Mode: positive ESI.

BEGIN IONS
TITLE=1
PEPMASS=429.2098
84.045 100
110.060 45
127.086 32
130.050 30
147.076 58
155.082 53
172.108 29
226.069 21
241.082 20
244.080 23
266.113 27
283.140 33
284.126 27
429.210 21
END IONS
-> Ion formula probably C17H29N6O7+. Confidence 0.60. Retention time: 1.2 min.

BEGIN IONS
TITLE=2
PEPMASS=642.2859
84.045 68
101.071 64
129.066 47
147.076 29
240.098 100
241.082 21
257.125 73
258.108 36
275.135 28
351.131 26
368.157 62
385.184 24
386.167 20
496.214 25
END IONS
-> Small ions: 129.066 C5H9N2O2+, 101.071 C4H9N2O+, 84.045 C4H6NO+. Ranked ion formulas (unconfirmed): C24H44N5O15+, score 0.17. Retention time: 1.2 min.

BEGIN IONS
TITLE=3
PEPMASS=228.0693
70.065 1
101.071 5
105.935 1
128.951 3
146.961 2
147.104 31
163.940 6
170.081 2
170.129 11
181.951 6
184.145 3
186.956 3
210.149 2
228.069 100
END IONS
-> Ion formula probably C10H14NO3S+. Retention time: 1.5 min.

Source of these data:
Species named by the depositors: Cyanobacteria
Mass spectrometer: Q Exactive
Preparation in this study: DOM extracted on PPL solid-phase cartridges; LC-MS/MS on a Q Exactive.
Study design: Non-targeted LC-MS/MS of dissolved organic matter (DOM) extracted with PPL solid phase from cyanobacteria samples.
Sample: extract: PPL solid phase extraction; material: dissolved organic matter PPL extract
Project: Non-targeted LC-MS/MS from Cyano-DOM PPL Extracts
